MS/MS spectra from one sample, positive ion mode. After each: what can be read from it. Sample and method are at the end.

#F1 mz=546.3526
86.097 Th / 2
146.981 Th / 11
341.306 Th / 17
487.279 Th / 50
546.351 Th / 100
Probably LPC 18:0, C26H54NO7P, as [M+Na]+. tR 2.3 min.
Peaks: 146.981 = C2H5NaO4P+ | 341.306 = C21H41O3+ | 487.279 = C23H45NaO7P+ loss of C3H9N | 546.351 = precursor

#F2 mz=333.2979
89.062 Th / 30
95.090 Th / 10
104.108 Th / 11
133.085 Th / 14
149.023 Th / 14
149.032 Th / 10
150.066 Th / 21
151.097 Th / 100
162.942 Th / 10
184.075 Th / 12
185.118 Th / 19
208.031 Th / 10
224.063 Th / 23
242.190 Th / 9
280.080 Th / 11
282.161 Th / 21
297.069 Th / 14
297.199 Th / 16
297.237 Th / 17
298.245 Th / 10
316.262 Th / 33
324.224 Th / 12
Ion formula probably C19H41O4+. A better scan would help confirm this. tR 2.3 min.

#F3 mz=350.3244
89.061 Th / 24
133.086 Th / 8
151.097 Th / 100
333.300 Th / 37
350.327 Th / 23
[M+NH4]+ of C19H40O4; a weak lead is 2-[2-(2-tridecoxyethoxy)ethoxy]ethanol, CCCCCCCCCCCCCOCCOCCOCCO or something close to it. Class: Organooxygen compounds. tR 2.4 min.
Structure candidates for C19H40O4 [M+NH4]+, most likely first: 2-[2-(2-tridecoxyethoxy)ethoxy]ethanol, CCCCCCCCCCCCCOCCOCCOCCO: 51% | none of these: 49%
Peaks: 151.097 = C6H15O4+ | 333.300 = C19H41O4+ loss of NH3 | 350.327 = precursor

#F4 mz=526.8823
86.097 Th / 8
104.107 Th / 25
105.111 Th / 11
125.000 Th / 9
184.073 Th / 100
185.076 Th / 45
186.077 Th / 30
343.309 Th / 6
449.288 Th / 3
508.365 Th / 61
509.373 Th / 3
By mass alone: 104.107 C5H14NO+, 86.097 C5H12N+. Often a marker: 104.107 (choline); isomers are possible. tR 2.4 min.

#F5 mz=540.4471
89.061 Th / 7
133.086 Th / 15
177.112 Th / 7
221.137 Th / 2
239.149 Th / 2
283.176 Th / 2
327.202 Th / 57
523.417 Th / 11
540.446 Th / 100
Likely formula C28H58O8 ([M+NH4]+, ion C28H62NO8+). tR 2.4 min.
Structure candidates for C28H58O8 [M+NH4]+, most likely first: CCCCCCCCCCCCCCOCCOCCOCCOCCOCCOCCOCCO: 26% | CCCCCCCCCCCCC(C)OCCOCCOCCOCCOCCOCCOCCO (in silico): 6% | none of these: 68%
Peaks: 327.202 = C14H31O8+ | 540.446 = precursor

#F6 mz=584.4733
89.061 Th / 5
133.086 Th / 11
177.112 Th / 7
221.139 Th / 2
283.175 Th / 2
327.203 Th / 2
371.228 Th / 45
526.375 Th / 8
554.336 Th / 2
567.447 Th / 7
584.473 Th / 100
[M+NH4]+ of C30H62O9; a weak lead is CCCCCCCCCCCCCCOCCOCCOCCOCCOCCOCCOCCOCCO or something close to it. tR 2.4 min.
Structure candidates for C30H62O9 [M+NH4]+, most likely first: CCCCCCCCCCCCCCOCCOCCOCCOCCOCCOCCOCCOCCO: 39% | CCCCCCCCCCCCC(C)OCCOCCOCCOCCOCCOCCOCCOCCO (in silico): 5% | none of these: 56%
Peaks: 89.061 = C4H9O2+ | 133.086 = C6H13O3+ | 177.112 = C8H17O4+ | 327.203 = C14H31O8+ | 371.228 = C16H35O9+ | 567.447 = C30H63O9+ loss of NH3 | 584.473 = precursor

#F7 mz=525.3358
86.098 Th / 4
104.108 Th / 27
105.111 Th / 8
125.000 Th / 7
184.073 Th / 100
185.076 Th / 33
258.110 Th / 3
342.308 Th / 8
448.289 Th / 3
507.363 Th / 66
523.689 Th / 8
Ion formula probably C25H51NO8P+. The selected precursor is its M+1 isotope peak. tR 2.5 min.

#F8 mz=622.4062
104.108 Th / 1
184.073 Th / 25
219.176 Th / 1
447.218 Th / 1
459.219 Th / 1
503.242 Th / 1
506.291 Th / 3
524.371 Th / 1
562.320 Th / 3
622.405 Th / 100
Likely formula C31H60NO9P ([M+H]+, ion C31H61NO9P+). tR 2.6 min.
Peaks: 104.108 = C5H14NO+ | 184.073 = C5H15NO4P+ | 506.291 = C24H45NO8P+ | 524.371 = C26H55NO7P+ loss of C5H6O2 | 622.405 = precursor

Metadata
Sample origin: Rattus norvegicus
Study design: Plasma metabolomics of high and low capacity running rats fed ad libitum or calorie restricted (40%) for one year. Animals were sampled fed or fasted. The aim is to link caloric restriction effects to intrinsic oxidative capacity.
Treatment: caloric restriction 40%
Feeding state: Fed
Method: reversed phase LC-QTOF
Time: 52 weeks of diet
Genotype: low capacity runner
Material: plasma
Data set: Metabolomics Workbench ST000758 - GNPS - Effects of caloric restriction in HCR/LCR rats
